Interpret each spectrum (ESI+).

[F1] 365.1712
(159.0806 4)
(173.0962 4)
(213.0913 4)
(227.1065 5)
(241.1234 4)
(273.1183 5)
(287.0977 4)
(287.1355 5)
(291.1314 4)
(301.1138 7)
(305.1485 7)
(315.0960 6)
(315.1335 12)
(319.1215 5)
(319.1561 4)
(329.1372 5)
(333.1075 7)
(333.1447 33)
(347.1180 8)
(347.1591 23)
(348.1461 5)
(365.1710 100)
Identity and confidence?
Composition C18H25N2O6+; not identified further. A better scan would help confirm this. It comes off at 4.1 min.

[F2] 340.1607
(93.0336 6) = C6H5O+
(95.0493 8) = C6H7O+
(97.0649 7) = C6H9O+
(108.0571 5)
(123.0442 14) = C7H7O2+
(125.0599 29) = C7H9O2+
(135.0443 9) = C8H7O2+
(139.0391 11) = C7H7O3+
(151.0393 8) = C8H7O3+
(153.0549 47) = C8H9O3+
(155.0705 14) = C8H11O3+
(167.0706 21) = C9H11O3+
(169.0499 9) = C8H9O4+
(181.0499 11) = C9H9O4+
(183.0655 100) = C9H11O4+
(195.0291 6)
(195.0655 6) = C10H11O4+
(213.0761 76) = C10H13O5+
(259.0810 20) = C11H15O7+ (C2H11NO2 lost)
(273.0970 17) = C12H17O7+ (CH9NO2 lost)
(280.1544 5)
(308.1126 7)
Best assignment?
Tentative composition C13H26NO9+. (p = 0.75). It comes off at 4.3 min.

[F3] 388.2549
(87.0443 100) = C4H7O2+
(89.0599 9) = C4H9O2+
(95.0493 4)
(113.0598 8) = C6H9O2+
(117.0913 3)
(131.0705 26) = C6H11O3+
(133.0863 4)
(175.0971 7) = C8H15O4+
(219.1227 13)
(247.0967 3)
(275.0925 3)
(293.1032 4)
(307.1204 4)
(307.1777 6)
(321.0977 3)
(325.1292 4)
(335.1129 4)
(335.1505 4)
(353.1246 7)
(353.1612 3)
(371.1328 4)
(388.2519 4) = C16H38NO9+ precursor
Identity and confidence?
Tentatively Octaethylene glycol, OCCOCCOCCOCCOCCOCCOCCOCCO (C16H34O9, [M+NH4]+). (p = 0.56). It comes off at 4.3 min.
Possible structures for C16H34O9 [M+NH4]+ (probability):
  0.56 Octaethylene glycol, OCCOCCOCCOCCOCCOCCOCCOCCO
  0.44 something else

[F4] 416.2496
(87.0442 3)
(89.0598 33) = C4H9O2+
(117.0547 100) = C5H9O3+
(133.0860 22) = C6H13O3+
(161.0811 10) = C7H13O4+
(177.1124 6) = C8H17O4+
(399.2225 6) = C17H35O10+ (NH3 lost)
What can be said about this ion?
Tentatively COC(=O)COCCOCCOCCOCCOCCOCCOCCO or a related isomer (C17H34O10, [M+NH4]+). Class: Carboxylic acids and derivatives. (p = 0.52). It comes off at 4.3 min.
Possible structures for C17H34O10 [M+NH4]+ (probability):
  0.38 COC(=O)COCCOCCOCCOCCOCCOCCOCCO
  0.62 something else

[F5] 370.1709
(87.0443 14) = C4H7O2+
(91.0392 98) = C3H7O3+
(97.0286 12) = C5H5O2+
(115.0757 8) = C6H11O2+
(121.0286 22) = C7H5O2+
(125.0235 9) = C6H5O3+
(127.0392 18) = C6H7O3+
(133.0498 40) = C5H9O4+
(145.0498 7) = C6H9O4+
(149.0237 8) = C8H5O3+
(153.0549 22) = C8H9O3+
(157.0500 22) = C7H9O4+
(163.0605 16) = C6H11O5+
(167.0341 9) = C8H7O4+
(181.0499 100) = C9H9O4+
(199.0605 8) = C9H11O5+
(289.0894 12)
(335.1126 10)
(335.1494 8)
(338.1210 7)
(352.1406 9)
(353.1242 10)
What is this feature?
Tentative composition C14H28NO10+. This spectrum alone may not be enough to confirm it. (p = 0.53). It comes off at 4.4 min.

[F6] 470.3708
(96.0810 6) = C6H10N+
(111.0445 7) = C6H7O2+
(114.0916 15) = C6H12NO+
(146.0604 8) = C9H8NO+
(164.1073 6) = C10H14NO+
(209.1654 17) = C12H21N2O+
(226.1929 6)
(228.1600 5) = C12H22NO3+
(322.2495 23) = C18H32N3O2+
(340.2605 5) = C18H34N3O3+
(357.0947 5)
(389.1646 6)
(399.1482 5)
(407.1287 6)
(417.1160 5)
(417.1620 8)
(435.1286 10)
(435.1808 6)
(435.3337 51) = C24H43N4O3+ (H2O + NH3 lost)
(447.3484 5)
(453.1429 7)
(453.3445 100) = C24H45N4O4+ (NH3 lost)
Identity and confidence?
Tentatively O=C1CCCCCNC(=O)CCCCCNC(=O)CCCCCNC(=O)CCCCCN1 or a related isomer (C24H44N4O4, [M+NH4]+). (p = 0.50). It comes off at 4.4 min.
Possible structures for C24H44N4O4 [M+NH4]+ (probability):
  0.27 O=C1CCCCCNC(=O)CCCCCNC(=O)CCCCCNC(=O)CCCCCN1
  0.73 something else

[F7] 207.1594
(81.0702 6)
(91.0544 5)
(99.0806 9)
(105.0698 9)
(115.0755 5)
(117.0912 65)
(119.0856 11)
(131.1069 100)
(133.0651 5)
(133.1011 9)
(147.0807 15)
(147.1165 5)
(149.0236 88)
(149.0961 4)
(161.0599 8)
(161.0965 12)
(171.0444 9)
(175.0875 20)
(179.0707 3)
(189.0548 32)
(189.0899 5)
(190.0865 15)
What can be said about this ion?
Likely formula C10H22O4 ([M+H]+, ion C10H23O4+). It comes off at 4.5 min.

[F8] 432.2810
(87.0443 100) = C4H7O2+
(89.0599 17) = C4H9O2+
(95.0493 5) = C6H7O+
(113.0599 13) = C6H9O2+
(131.0705 15) = C6H11O3+
(133.0862 13) = C6H13O3+
(157.0874 5)
(175.0983 11)
(231.1019 4)
(273.1157 4)
(291.1265 4)
(301.1115 4)
(319.1227 6)
(333.1384 4)
(337.0947 4)
(337.1272 4)
(347.1190 4)
(351.1493 6)
(351.2040 5)
(365.1299 5)
(379.1446 6)
(397.1537 6)
Identity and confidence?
[M+NH4]+ of C18H38O10; probably Nonaethylene glycol, OCCOCCOCCOCCOCCOCCOCCOCCOCCO or a near isomer. A better scan would help confirm this. (p = 0.80). It comes off at 4.5 min.
Possible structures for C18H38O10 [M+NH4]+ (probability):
  0.27 Nonaethylene glycol, OCCOCCOCCOCCOCCOCCOCCOCCOCCO
  0.73 something else

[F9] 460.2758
(87.0443 6) = C4H7O2+
(89.0599 48) = C4H9O2+ from *CCOCCO
(99.0806 6) = C6H11O+
(117.0548 100) = C5H9O3+
(131.0706 2)
(133.0861 37) = C6H13O3+ from *CCOCCOCCO
(161.0813 10) = C7H13O4+
(177.1125 10) = C8H17O4+ from *CCOCCOCCOCCO
(347.1124 3)
(365.1228 2)
(379.1406 3)
(393.1161 2)
(407.1302 2)
(425.1411 3)
(443.2418 2)
(443.2850 5)
(447.3475 3)
Annotation?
Likely COC(=O)COCCOCCOCCOCCOCCOCCOCCOCCO (C19H38O11, [M+NH4]+). (p = 0.72). It comes off at 4.6 min.
Possible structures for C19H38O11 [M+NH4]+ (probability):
  0.72 COC(=O)COCCOCCOCCOCCOCCOCCOCCOCCO
  0.05 O=C(O)CCOCCOCCOCCOCCOCCOCCOCCOCCO
  0.23 something else

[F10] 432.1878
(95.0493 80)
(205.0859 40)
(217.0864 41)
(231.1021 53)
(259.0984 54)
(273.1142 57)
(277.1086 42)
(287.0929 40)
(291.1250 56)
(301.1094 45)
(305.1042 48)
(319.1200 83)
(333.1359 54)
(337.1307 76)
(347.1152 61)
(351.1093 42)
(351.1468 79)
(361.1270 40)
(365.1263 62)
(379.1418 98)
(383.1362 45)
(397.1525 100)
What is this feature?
Tentative composition C19H30NO10+. Another ion of the same compound would help confirm this. It comes off at 4.6 min.

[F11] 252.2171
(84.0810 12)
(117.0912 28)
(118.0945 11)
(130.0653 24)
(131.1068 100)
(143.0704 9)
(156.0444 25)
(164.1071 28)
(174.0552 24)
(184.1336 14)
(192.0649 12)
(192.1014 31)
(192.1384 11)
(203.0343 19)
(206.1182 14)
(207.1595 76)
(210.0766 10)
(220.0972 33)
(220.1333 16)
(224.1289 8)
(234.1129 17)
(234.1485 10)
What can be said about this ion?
Likely formula C12H26O4 ([M+NH4]+, ion C12H30NO4+). It comes off at 4.6 min.

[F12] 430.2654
(87.0443 48) = C4H7O2+
(89.0599 30) = C4H9O2+
(99.0442 100) = C5H7O2+
(117.0548 13) = C5H9O3+
(131.0705 28) = C6H11O3+
(133.0861 21) = C6H13O3+
(161.0814 6) = C7H13O4+
(175.0970 7) = C8H15O4+
(177.1124 6) = C8H17O4+
(289.1078 5)
(303.1237 4)
(317.1026 6)
(335.1139 7)
(349.1296 7)
(363.1086 6)
(367.1389 6)
(377.1239 7)
(377.1614 5)
(381.1155 4)
(395.1302 9)
(413.1421 4)
(413.2365 6)
Best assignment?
Tentatively COC(=O)CCOCCOCCOCCOCCOCCOCCOCCO or a related isomer (C18H36O10, [M+NH4]+). (p = 0.51). It comes off at 4.7 min.
Possible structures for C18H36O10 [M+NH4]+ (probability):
  0.27 COC(=O)CCOCCOCCOCCOCCOCCOCCOCCO
  0.73 something else

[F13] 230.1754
(84.0809 2)
(112.1122 29) = C7H14N+
(130.1228 34) = C7H16NO+ from *N1CCCCC1CCO
(174.1127 100) = C8H16NO3+ from *OC(=O)N1CCCCC1CCO
(230.1753 34) = C12H24NO3+ precursor
What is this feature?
Likely Icaridin, CCC(C)OC(=O)N1CCCCC1CCO (C12H23NO3, [M+H]+). (p = 0.81). It comes off at 4.7 min.
Possible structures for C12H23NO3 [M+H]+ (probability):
  0.81 Icaridin, CCC(C)OC(=O)N1CCCCC1CCO
  0.19 something else

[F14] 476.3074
(87.0443 100) = C4H7O2+
(89.0599 20) = C4H9O2+ from *CCOCCO
(95.0493 6) = C6H7O+
(97.0650 2)
(113.0598 18) = C6H9O2+
(117.0911 3)
(131.0704 16) = C6H11O3+
(133.0861 12) = C6H13O3+ from *CCOCCOCCO
(139.0757 2)
(157.0864 3)
(175.0968 6) = C8H15O4+
(177.1127 5) = C8H17O4+ from *CCOCCOCCOCCO
(201.1128 3)
(219.1228 6) = C10H19O5+
(363.1052 2)
(395.2263 5)
(409.1052 2)
(423.1188 2)
(441.1288 2)
(447.3474 4)
What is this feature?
Likely decaethylene glycol, OCCOCCOCCOCCOCCOCCOCCOCCOCCOCCO (C20H42O11, [M+NH4]+). (p = 0.72). It comes off at 4.7 min.
Possible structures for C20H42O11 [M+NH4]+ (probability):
  0.72 decaethylene glycol, OCCOCCOCCOCCOCCOCCOCCOCCOCCOCCO
  0.03 COC(COCCOCCOCCOCCOCCOCCOCCOCCO)OC
  0.25 something else

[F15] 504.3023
(87.0443 5) = C4H7O2+
(89.0599 40) = C4H9O2+ from *CCOCCO
(117.0548 100) = C5H9O3+
(133.0862 28) = C6H13O3+ from *CCOCCOCCO
(153.0552 2)
(161.0814 12) = C7H13O4+
(177.1125 7) = C8H17O4+ from *CCOCCOCCOCCO
(359.1125 2)
(373.1291 2)
(391.1396 2)
(447.3485 4)
(451.1635 3)
(472.1694 2)
(487.2728 4)
Best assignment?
Likely COC(=O)COCCOCCOCCOCCOCCOCCOCCOCCOCCO (C21H42O12, [M+NH4]+). Class: Carboxylic acids and derivatives. (p = 0.76). It comes off at 4.8 min.
Possible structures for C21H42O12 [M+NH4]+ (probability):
  0.76 COC(=O)COCCOCCOCCOCCOCCOCCOCCOCCOCCO
  0.24 something else

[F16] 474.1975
(85.0651 11) = C5H9O+
(87.0443 14) = C4H7O2+
(89.0599 42) = C4H9O2+
(127.0756 100) = C7H11O2+
(129.0911 13) = C7H13O2+
(133.0861 33) = C6H13O3+
(157.0863 39) = C8H13O3+
(201.1125 26) = C10H17O4+
(287.1278 8)
(301.1072 8)
(343.1182 10) = C19H19O6+
(351.2015 9)
(361.1289 12) = C19H21O7+
(379.1409 12)
(389.1212 11)
(393.1605 8)
(394.2224 11)
(407.1367 13)
(421.1508 11) = C21H25O9+ (2 H2O + NH3 lost)
(439.1653 15)
(439.2532 31)
(447.3481 12)
What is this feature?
Likely formula C21H28O11 ([M+NH4]+, ion C21H32NO11+). (p = 0.87). It comes off at 4.8 min.

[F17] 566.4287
(96.0810 10) = C6H10N+
(97.0649 1)
(113.1076 5) = C6H13N2+
(114.0916 35) = C6H12NO+
(208.1820 1)
(209.1654 33) = C12H21N2O+
(226.1919 9) = C12H24N3O+
(227.1762 3) = C12H23N2O2+
(228.1598 13) = C12H22NO3+
(321.2654 3) = C18H33N4O+
(322.2490 23) = C18H32N3O2+
(339.2771 5)
(340.2620 2)
(341.2432 4) = C18H33N2O4+
(434.3497 2)
(435.3339 17) = C24H43N4O3+
(447.3438 2)
(452.3596 2) = C24H46N5O3+
(453.3451 5) = C24H45N4O4+
(548.4179 47) = C30H54N5O4+ (H2O lost)
(566.4285 100) = C30H56N5O5+ precursor
What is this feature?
Tentatively O=C1CCCCCNC(=O)CCCCCNC(=O)CCCCCNC(=O)CCCCCNC(=O)CCCCCN1 (C30H55N5O5, [M+H]+). (p = 0.58). It comes off at 4.8 min.
Possible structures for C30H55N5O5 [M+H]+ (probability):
  0.58 O=C1CCCCCNC(=O)CCCCCNC(=O)CCCCCNC(=O)CCCCCNC(=O)CCCCCN1
  0.42 something else

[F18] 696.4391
(87.0443 17) = C4H7O2+
(89.0599 100) = C4H9O2+ from *CCOCCO
(107.0705 2)
(117.0914 2)
(131.0704 5) = C6H11O3+
(133.0862 63) = C6H13O3+ from *CCOCCOCCO
(175.0968 4)
(177.1125 17) = C8H17O4+ from *CCOCCOCCOCCO
(221.1393 3)
(447.3468 3)
(679.4120 2)
Best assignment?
Likely HO-PEG15-OH, OCCOCCOCCOCCOCCOCCOCCOCCOCCOCCOCCOCCOCCOCCOCCO (C30H62O16, [M+NH4]+). (p = 0.89). It comes off at 4.9 min.
Possible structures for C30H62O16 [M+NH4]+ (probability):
  0.89 HO-PEG15-OH, OCCOCCOCCOCCOCCOCCOCCOCCOCCOCCOCCOCCOCCOCCOCCO
  0.11 something else

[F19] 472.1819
(271.0961 41)
(285.1126 43)
(299.0919 42)
(313.1074 55) = C18H17O5+
(327.1232 43) = C19H19O5+
(331.1181 58) = C18H19O6+
(341.1396 42) = C20H21O5+
(345.1338 51) = C19H21O6+
(359.1124 59) = C19H19O7+
(359.1479 51) = C20H23O6+
(373.1285 47) = C20H21O7+ (CH9NO4 lost)
(373.1683 46)
(377.1208 77)
(391.1382 73) = C20H23O8+ (CH7NO3 lost)
(395.1320 44)
(405.1138 63)
(409.1476 43)
(419.1310 56)
(419.1807 60)
(423.1271 55)
(437.1382 100)
(447.3467 53)
Which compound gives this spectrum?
Likely formula C21H26O11 ([M+NH4]+, ion C21H30NO11+). (p = 0.97). It comes off at 4.9 min.

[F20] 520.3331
(87.0442 100) = C4H7O2+
(89.0598 27) = C4H9O2+
(95.0493 8) = C6H7O+
(96.0807 4)
(97.0648 7) = C6H9O+
(99.0441 3)
(111.0441 4)
(113.0598 23) = C6H9O2+
(114.0916 3)
(117.0910 3)
(131.0704 13) = C6H11O3+
(133.0860 17) = C6H13O3+
(139.0756 3)
(155.0706 4)
(157.0865 5) = C8H13O3+
(175.0968 7) = C8H15O4+
(177.1125 5) = C8H17O4+
(187.0609 5) = C8H11O5+
(219.1228 3)
(439.2555 3)
(447.3487 6)
(502.2666 5)
Which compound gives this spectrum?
Tentatively undecaethylene glycol, OCCOCCOCCOCCOCCOCCOCCOCCOCCOCCOCCO (C22H46O12, [M+NH4]+). Class: Organooxygen compounds. (p = 0.69). It comes off at 4.9 min.
Possible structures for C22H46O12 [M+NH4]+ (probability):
  0.69 undecaethylene glycol, OCCOCCOCCOCCOCCOCCOCCOCCOCCOCCOCCO
  0.31 something else

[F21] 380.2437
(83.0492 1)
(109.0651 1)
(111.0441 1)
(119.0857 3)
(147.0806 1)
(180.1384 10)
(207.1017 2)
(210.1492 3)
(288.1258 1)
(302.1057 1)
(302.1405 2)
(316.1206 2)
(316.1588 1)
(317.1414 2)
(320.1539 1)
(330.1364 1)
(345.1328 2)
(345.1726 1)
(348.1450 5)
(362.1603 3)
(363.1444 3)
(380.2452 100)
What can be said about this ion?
Tentative composition C21H34NO5+. This spectrum alone may not be enough to confirm it. It comes off at 4.9 min.

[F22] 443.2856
(81.0701 26) = C6H9+
(87.0443 27) = C4H7O2+
(89.0599 100) = C4H9O2+
(95.0492 12) = C6H7O+
(99.0806 41) = C6H11O+
(133.0861 93) = C6H13O3+
(135.0807 12) = C9H11O+
(143.1069 45) = C8H15O2+
(151.0965 12) = C6H15O4+
(201.0909 12) = C13H13O2+
(213.0920 13) = C14H13O2+
(243.1017 13)
(245.1178 12)
(259.0969 15)
(273.1121 14)
(301.1073 12)
(319.1186 13)
(347.1115 13)
(362.1318 12)
(379.1383 12)
(408.1250 14)
(443.2895 12) = C20H43O10+ precursor
Annotation?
Tentative composition C20H43O10+. (p = 0.67). It comes off at 4.9 min.
Possible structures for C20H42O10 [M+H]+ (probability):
  0.13 CCC(COCCOCCO)(COCCOCCO)COCCOCCOCCO
  0.06 OCCOCCOCCOCCOCCCCOCCOCCOCCOCCO
  0.05 CCCCOC(O)COCCOCCOCCOCCOCCOCCOCCO
  0.05 CCCOCCOCCOCCOC(CO)COCCOCCOCCOCCO
  0.71 something else

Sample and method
Study organism: Coral reef
Setting: coral reef, Mo'orea (mesocosm incubation)
Material: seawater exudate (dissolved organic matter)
Data set: IIN - Coral Reef Metabolites Moorea
